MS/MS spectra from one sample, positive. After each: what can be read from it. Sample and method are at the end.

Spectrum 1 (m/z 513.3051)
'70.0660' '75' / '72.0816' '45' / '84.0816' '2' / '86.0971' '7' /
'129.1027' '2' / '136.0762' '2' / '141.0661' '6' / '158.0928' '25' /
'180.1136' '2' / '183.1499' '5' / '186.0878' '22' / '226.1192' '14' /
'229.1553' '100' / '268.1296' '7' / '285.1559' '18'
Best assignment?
Peaks explained: 229.1553 C11H21N2O3+, 70.0660 C4H8N+. Tentative composition C23H41N6O7+. It comes off at 6.9 min.

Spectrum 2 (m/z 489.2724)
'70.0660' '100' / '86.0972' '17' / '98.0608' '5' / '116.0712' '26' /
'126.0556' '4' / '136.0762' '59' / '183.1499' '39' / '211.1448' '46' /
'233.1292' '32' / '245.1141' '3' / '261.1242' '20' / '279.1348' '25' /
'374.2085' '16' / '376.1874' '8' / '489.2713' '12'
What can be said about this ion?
[M+H]+ of C25H36N4O6; a weak lead is CC(C)CC(N)C(=O)N1CCCC1C(=O)NC(Cc1ccc(O)cc1)C(=O)N1CCCC1C(=O)O or something close to it. It comes off at 7.0 min.
Chance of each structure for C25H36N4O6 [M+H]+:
- CC(C)CC(N)C(=O)N1CCCC1C(=O)NC(Cc1ccc(O)cc1)C(=O)N1CCCC1C(=O)O (0.67)
- CCC(C)C(N)C(=O)N1CCCC1C(=O)NC(Cc1ccc(O)cc1)C(=O)N1CCCC1C(=O)O (in silico) (0.04)
- not listed (0.29)

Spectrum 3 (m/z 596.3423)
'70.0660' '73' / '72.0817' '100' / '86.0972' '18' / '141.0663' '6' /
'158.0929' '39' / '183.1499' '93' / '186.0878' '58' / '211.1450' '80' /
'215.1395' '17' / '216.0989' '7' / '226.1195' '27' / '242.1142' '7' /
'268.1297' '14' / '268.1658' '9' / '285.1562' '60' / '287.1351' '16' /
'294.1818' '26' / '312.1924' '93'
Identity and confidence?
Tentative composition C27H46N7O8+. It comes off at 6.9 min.

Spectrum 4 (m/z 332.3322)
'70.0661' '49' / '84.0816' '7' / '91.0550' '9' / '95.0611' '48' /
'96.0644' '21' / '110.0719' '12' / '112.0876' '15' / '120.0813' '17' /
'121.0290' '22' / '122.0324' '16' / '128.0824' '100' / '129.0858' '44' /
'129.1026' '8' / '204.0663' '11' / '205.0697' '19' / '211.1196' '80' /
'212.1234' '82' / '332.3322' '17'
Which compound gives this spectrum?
Tentative composition C23H42N+. This scan alone may not settle the call. Some main peaks are unassigned, so the spectrum may be mixed. It comes off at 6.9 min.

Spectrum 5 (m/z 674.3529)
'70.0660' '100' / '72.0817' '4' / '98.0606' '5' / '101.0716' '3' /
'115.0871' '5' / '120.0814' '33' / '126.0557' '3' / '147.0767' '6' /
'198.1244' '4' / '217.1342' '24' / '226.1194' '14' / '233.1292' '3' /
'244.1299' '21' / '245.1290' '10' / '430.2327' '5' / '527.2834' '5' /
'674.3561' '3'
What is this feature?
[M+H]+ of C32H47N7O9; a weak lead is CC(C)C(NC(=O)C(CO)NC(=O)C(CCC(N)=O)NC(=O)C1CCCN1C(=O)C1CCCN1C(=O)C(N)Cc1ccccc1)C(=O)O or something close to it. Class: Polypeptides. It comes off at 6.9 min.
Chance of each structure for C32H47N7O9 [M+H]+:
- CC(C)C(NC(=O)C(CO)NC(=O)C(CCC(N)=O)NC(=O)C1CCCN1C(=O)C1CCCN1C(=O)C(N)Cc1ccccc1)C(=O)O (0.69)
- not listed (0.31)

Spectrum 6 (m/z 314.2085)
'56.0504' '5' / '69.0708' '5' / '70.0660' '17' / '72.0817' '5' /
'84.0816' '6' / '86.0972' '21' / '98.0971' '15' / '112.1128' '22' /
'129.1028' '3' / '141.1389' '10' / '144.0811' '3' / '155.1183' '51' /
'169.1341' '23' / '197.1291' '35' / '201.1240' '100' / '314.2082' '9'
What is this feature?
Assigned ions: 201.1240 C9H17N2O3+, 155.1183 C8H15N2O+. C15H28N3O4+; most likely C15H27N3O4 as [M+H]+. No structure assigned. Class: Carboxylic acids and derivatives. It comes off at 6.8 min.

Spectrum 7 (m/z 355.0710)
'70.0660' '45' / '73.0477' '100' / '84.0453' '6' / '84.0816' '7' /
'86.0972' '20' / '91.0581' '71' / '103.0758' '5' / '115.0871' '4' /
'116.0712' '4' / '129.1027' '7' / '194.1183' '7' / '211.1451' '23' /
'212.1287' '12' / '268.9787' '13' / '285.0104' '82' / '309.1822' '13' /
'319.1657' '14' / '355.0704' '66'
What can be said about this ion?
Likely siloxane background ion. It comes off at 6.8 min.

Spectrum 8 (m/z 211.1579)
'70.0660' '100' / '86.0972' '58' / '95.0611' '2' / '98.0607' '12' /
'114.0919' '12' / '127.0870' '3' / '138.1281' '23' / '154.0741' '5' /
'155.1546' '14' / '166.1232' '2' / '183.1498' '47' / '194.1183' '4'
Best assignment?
Small ions: 138.1281 C9H16N+, 98.0607 C5H8NO+, 86.0972 C5H12N+. Possible markers: 86.0972 (leucine or isoleucine immonium). No confident formula. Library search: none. It comes off at 6.8 min.

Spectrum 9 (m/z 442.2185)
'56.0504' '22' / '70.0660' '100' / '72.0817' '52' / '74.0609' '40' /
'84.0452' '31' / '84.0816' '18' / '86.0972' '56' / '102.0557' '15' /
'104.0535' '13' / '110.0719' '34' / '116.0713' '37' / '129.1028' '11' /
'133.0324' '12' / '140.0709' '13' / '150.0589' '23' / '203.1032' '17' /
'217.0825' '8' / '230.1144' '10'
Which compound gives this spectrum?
Small ions: 116.0713 C5H10NO2+, 110.0719 C5H8N3+, 86.0972 C5H12N+, 84.0816 C5H10N+, 84.0452 C4H6NO+. Possible markers: 110.0719 (histidine immonium), 86.0972 (leucine or isoleucine immonium), 84.0816 (lysine or pipecolate immonium). No confident formula. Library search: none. It comes off at 7.0 min.

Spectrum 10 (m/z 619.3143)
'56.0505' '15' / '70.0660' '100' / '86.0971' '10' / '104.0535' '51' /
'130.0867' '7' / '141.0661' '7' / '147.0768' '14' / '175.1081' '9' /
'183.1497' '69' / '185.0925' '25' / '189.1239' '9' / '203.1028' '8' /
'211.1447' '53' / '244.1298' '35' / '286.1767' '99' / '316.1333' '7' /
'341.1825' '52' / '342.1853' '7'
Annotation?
C26H47N6O9S+; most likely C26H46N6O9S as [M+H]+. No structure assigned. Class: Polypeptides. This scan alone may not settle the call. It comes off at 7.0 min.

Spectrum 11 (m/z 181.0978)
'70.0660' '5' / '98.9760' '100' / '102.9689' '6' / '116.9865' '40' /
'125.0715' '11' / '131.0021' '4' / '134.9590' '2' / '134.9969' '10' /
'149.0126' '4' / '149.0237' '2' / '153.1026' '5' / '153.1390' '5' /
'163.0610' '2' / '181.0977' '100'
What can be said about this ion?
Composition C9H13N2O2+; not identified further. May be an in-source fragment. Some main peaks are unassigned, so the spectrum may be mixed. It comes off at 6.9 min.

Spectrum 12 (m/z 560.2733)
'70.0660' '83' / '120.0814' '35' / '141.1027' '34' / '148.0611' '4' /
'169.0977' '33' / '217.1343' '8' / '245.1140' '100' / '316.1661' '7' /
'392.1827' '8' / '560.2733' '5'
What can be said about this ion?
[M+H]+ of C27H37N5O8; a weak lead is CC(N)C(=O)N1CCCC1C(=O)NC(Cc1ccccc1)C(=O)N1CCCC1C(=O)NC(CCC(=O)O)C(=O)O or something close to it. Class: Polypeptides. It comes off at 6.8 min.
Chance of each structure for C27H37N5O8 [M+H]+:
- CC(N)C(=O)N1CCCC1C(=O)NC(Cc1ccccc1)C(=O)N1CCCC1C(=O)NC(CCC(=O)O)C(=O)O (0.60)
- not listed (0.40)

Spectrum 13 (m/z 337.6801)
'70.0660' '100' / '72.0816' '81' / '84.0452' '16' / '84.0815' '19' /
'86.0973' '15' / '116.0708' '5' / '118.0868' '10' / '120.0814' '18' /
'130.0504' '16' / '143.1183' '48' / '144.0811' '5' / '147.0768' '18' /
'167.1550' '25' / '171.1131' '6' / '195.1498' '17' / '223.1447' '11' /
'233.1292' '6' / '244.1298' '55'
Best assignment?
Small ions: 130.0504 C5H8NO3+, 120.0814 C8H10N+, 118.0868 C5H12NO2+, 84.0815 C5H10N+, 84.0452 C4H6NO+. Possible markers: 120.0814 (phenylalanine immonium), 84.0815 (lysine or pipecolate immonium), 84.0452 (glutamate or glutamine fragment). No confident formula. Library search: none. It comes off at 6.9 min.

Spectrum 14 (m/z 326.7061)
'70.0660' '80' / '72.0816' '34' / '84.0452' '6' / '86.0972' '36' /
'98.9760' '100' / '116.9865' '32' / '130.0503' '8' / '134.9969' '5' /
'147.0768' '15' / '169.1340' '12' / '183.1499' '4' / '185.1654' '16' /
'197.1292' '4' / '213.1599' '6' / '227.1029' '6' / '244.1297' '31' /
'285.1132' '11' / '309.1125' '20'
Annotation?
Small ions: 86.0972 C5H12N+, 84.0452 C4H6NO+. Possible markers: 86.0972 (leucine or isoleucine immonium). No confident formula. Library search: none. It comes off at 7.0 min.

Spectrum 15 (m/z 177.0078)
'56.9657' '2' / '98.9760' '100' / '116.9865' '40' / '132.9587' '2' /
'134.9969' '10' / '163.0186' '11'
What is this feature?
Likely calcium adduct ion: CaC4H9O5+. It comes off at 6.9 min.

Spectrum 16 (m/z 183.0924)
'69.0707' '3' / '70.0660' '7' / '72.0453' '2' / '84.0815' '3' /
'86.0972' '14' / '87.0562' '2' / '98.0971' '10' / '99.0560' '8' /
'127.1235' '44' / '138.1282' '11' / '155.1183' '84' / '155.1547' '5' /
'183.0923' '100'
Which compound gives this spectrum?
No confident formula. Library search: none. It comes off at 6.8 min.

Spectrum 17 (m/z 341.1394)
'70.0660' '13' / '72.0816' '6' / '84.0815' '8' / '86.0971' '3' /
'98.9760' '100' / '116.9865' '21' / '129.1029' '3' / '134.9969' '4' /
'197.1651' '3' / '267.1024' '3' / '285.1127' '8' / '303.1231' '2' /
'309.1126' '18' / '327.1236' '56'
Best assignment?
Precursor loses CH4O to 309.1126. Small ions: 84.0815 C5H10N+. No confident formula. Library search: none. It comes off at 6.9 min.

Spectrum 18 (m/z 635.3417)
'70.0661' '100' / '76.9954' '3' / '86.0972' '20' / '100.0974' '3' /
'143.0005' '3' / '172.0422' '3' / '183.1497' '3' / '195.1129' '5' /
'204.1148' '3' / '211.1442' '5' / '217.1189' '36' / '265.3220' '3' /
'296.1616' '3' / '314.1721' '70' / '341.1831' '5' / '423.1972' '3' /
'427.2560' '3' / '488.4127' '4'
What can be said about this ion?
C30H47N6O9+; most likely C30H46N6O9 as [M+H]+. No structure assigned. It comes off at 6.8 min.
Chance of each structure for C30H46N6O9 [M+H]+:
- CC(C)CC(NC(=O)C1CCCN1C(=O)C1CCC(=O)N1)C(=O)N1CCCC1C(=O)N1CCCC1C(=O)NC(C(=O)O)C(C)O (in silico) (0.12)
- not listed (0.88)

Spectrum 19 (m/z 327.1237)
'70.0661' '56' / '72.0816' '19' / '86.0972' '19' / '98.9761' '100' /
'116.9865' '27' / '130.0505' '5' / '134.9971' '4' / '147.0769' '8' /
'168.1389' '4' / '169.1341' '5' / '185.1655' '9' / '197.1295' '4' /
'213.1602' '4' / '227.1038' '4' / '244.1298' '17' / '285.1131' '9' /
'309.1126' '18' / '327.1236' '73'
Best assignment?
Precursor loses H2O to 309.1126. Small ions: 169.1341 C9H17N2O+, 147.0769 C5H11N2O3+, 86.0972 C5H12N+. Possible markers: 86.0972 (leucine or isoleucine immonium). No confident formula. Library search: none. It comes off at 7.0 min.

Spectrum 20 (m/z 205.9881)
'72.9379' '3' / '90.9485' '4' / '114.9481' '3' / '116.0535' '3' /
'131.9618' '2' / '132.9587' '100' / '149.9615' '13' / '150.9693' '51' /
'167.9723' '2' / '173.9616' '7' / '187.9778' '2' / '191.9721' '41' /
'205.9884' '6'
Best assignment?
Likely inorganic or metal-containing ion. It comes off at 7.0 min.

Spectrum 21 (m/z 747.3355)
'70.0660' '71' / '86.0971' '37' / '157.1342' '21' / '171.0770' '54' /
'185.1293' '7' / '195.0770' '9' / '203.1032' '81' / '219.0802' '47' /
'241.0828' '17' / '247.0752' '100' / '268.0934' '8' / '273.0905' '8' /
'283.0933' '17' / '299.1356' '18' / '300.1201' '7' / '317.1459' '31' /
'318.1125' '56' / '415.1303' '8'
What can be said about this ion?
C30H51N8O12S+; most likely C30H50N8O12S as [M+H]+. No structure assigned. This scan alone may not settle the call. It comes off at 6.8 min.

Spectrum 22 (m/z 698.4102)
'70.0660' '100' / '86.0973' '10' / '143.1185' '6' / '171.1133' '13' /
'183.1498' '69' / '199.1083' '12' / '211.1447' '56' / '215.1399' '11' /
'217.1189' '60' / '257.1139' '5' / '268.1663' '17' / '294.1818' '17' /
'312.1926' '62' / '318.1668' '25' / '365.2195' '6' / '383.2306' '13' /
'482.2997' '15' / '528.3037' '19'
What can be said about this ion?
C32H56N7O10+; most likely C32H55N7O10 as [M+H]+. No structure assigned. It comes off at 6.8 min.

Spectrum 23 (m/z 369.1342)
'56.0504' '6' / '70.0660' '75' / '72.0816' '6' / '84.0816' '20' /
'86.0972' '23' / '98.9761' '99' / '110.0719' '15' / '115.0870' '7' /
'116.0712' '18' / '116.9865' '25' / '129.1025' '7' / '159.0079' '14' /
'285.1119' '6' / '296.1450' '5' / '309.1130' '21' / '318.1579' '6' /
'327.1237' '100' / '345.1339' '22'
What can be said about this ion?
Precursor loses C2H2O to 327.1237, C2H4O2 to 309.1130. Small ions: 129.1025 C6H13N2O+, 116.0712 C5H10NO2+, 115.0870 C5H11N2O+, 110.0719 C5H8N3+, 86.0972 C5H12N+. Possible markers: 110.0719 (histidine immonium), 86.0972 (leucine or isoleucine immonium). No confident formula. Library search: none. It comes off at 6.9 min.

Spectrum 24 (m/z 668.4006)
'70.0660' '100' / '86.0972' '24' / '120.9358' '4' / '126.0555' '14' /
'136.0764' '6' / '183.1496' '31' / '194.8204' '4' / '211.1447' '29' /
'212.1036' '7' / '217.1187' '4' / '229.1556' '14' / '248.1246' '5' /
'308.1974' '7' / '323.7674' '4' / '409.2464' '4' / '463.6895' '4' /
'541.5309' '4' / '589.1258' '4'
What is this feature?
Small ions: 136.0764 C8H10NO+, 126.0555 C6H8NO2+, 86.0972 C5H12N+. Possible markers: 86.0972 (leucine or isoleucine immonium). No confident formula. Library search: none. It comes off at 7.0 min.

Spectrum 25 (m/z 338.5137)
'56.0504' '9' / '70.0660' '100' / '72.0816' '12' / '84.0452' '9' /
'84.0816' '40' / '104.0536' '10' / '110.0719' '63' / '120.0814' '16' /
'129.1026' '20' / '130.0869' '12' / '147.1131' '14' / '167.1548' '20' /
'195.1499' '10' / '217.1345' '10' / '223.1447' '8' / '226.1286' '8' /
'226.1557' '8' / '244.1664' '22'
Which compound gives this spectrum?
Small ions: 130.0869 C6H12NO2+, 129.1026 C6H13N2O+, 120.0814 C8H10N+, 110.0719 C5H8N3+, 84.0816 C5H10N+. Possible markers: 120.0814 (phenylalanine immonium), 110.0719 (histidine immonium), 84.0816 (lysine or pipecolate immonium). No confident formula. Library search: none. It comes off at 6.9 min.

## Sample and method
Organism or sample type: Pseudomonas fluorescens
Mass spectrometer: Q Exactive
Preparation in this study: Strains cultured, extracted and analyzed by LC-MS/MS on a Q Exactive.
Sample: strain: FW300-N2E3
Project: Tiny Earth JGI strains Batch 1
Accession: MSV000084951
